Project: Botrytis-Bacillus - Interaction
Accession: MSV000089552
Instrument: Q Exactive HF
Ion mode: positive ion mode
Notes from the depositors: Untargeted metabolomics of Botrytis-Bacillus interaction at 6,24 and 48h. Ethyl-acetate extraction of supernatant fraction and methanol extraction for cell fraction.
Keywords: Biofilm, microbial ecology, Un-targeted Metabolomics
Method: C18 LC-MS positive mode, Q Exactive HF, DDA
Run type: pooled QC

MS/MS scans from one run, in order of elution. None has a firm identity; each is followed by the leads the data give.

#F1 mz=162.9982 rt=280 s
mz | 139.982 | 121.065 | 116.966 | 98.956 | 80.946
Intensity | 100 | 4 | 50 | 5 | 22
Reads as inorganic or metal-containing ion.

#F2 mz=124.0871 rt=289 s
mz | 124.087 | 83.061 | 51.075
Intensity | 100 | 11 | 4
The ion is C6H10N3+. A better scan would help confirm this.
Annotated peaks: m/z 124.087 precursor; m/z 83.061 C4H7N2+ loss of C2H3N

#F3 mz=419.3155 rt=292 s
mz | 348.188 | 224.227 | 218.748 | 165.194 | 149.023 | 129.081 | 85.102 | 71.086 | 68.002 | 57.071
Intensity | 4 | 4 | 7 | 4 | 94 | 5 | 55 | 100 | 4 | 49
Likely formula C26H42O4 ([M+H]+, ion C26H43O4+). Class: Benzene and substituted derivatives.
Annotated peaks: m/z 149.023 C8H5O3+; m/z 85.102 C6H13+; m/z 71.086 C5H11+; m/z 57.071 C4H9+
Candidates for C26H42O4 [M+H]+, with the chance of each: Diisononyl phthalate, CC(C)CCCCCCOC(=O)c1ccccc1C(=O)OCCCCCCC(C)C (0.30); Bis(3,5,5-trimethylhexyl) phthalate, CC(CCOC(=O)c1ccccc1C(=O)OCCC(C)CC(C)(C)C)CC(C)(C)C (0.05); bis(2,4-dimethylheptyl) benzene-1,2-dicarboxylate, CCCC(C)CC(C)COC(=O)c1ccccc1C(=O)OCC(C)CC(C)CCC (0.03); none of these (0.62)

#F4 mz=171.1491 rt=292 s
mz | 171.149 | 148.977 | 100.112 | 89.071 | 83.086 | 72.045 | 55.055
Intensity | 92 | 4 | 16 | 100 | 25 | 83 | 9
Likely formula C9H18N2O ([M+H]+, ion C9H19N2O+).
Annotated peaks: m/z 171.149 precursor; m/z 100.112 C6H14N+ loss of C3H5NO; m/z 89.071 C3H9N2O+ loss of C6H10; m/z 83.086 C6H11+ loss of C3H8N2O; m/z 72.045 C3H6NO+ loss of C6H13N; m/z 55.055 C4H7+
Candidates for C9H18N2O [M+H]+, with the chance of each: 3-Cyclohexyl-1,1-dimethylurea, CN(C)C(=O)NC1CCCCC1 (0.28); none of these (0.72)

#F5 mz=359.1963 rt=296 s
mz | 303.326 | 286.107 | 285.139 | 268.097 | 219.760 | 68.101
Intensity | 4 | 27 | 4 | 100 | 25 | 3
Best ion formula, uncertain: C20H27N2O4+. A better scan would help confirm this. Some main peaks are unassigned, so the spectrum may be mixed.

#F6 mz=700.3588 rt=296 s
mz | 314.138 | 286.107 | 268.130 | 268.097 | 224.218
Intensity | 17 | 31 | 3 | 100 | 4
Formula candidates: C40H50N3O8+ (82% of fragment height).

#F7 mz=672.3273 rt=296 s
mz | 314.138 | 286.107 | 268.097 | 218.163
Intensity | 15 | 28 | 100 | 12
Formula candidates: C38H46N3O8+ (89% of fragment height).

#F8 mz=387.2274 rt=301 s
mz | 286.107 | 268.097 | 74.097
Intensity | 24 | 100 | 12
Fragments with one fitting formula: 74.097 C4H12N+. Formula candidates: C22H31N2O4+ (44% of fragment height).

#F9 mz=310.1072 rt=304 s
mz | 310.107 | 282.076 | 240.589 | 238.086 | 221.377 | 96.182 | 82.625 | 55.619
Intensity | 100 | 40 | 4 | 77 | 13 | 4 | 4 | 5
The ion is C18H16NO4+.
Annotated peaks: m/z 310.107 precursor; m/z 282.076 C16H12NO4+ loss of C2H4; m/z 238.086 C15H12NO2+ loss of C3H4O2
Candidates for C18H15NO4 [M+H]+, with the chance of each: ethyl 4-(1,3-dioxo-4H-isoquinolin-2-yl)benzoate, CCOC(=O)c1ccc(N2C(=O)Cc3ccccc3C2=O)cc1 (0.08); ethyl 2-(4-hydroxyphenyl)-4-oxoquinoline-1-carboxylate, CCOC(=O)n1c(-c2ccc(O)cc2)cc(=O)c2ccccc21 (0.03); ethyl N-(2-oxo-3-phenylchromen-7-yl)carbamate, CCOC(=O)Nc1ccc2cc(-c3ccccc3)c(=O)oc2c1 (0.03); none of these (0.86)

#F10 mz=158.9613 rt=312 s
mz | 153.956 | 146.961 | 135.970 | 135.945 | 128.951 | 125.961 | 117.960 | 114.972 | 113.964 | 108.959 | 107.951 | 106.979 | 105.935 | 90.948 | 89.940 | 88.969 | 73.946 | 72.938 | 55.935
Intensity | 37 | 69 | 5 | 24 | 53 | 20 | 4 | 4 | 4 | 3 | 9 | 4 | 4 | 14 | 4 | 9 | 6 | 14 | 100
Reads as inorganic or metal-containing ion.

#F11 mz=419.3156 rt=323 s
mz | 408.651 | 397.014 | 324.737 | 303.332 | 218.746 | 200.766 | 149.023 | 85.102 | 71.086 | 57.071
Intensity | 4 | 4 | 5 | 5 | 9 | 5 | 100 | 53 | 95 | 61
Likely formula C26H42O4 ([M+H]+, ion C26H43O4+).
Annotated peaks: m/z 149.023 C8H5O3+; m/z 85.102 C6H13+; m/z 71.086 C5H11+; m/z 57.071 C4H9+
Candidates for C26H42O4 [M+H]+, with the chance of each: Diisononyl phthalate, CC(C)CCCCCCOC(=O)c1ccccc1C(=O)OCCCCCCC(C)C (0.30); Bis(3,5,5-trimethylhexyl) phthalate, CC(CCOC(=O)c1ccccc1C(=O)OCCC(C)CC(C)(C)C)CC(C)(C)C (0.05); bis(2,4-dimethylheptyl) benzene-1,2-dicarboxylate, CCCC(C)CC(C)COC(=O)c1ccccc1C(=O)OCC(C)CC(C)CCC (0.03); none of these (0.62)

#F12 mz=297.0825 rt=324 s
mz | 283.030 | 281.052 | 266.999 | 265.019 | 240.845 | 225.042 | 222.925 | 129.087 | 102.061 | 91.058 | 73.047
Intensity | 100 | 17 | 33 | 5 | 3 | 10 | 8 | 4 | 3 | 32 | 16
Probably not a sample metabolite as such: iron adduct ion, FeC10H25O4S+.

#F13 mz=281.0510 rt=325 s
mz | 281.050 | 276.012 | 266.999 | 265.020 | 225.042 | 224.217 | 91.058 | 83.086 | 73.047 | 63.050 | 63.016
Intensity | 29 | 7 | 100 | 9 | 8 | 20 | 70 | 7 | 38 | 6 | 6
Reads as siloxane background ion.

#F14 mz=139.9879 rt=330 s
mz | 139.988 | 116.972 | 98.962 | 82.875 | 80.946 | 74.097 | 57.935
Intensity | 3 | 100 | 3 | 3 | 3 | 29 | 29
Reads as inorganic or metal-containing ion. A better scan would help confirm this.

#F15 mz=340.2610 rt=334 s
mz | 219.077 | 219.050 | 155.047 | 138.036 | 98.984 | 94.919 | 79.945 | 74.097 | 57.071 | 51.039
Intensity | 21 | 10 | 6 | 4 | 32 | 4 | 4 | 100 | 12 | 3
Fragments with one fitting formula: 74.097 C4H12N+, 57.071 C4H9+.
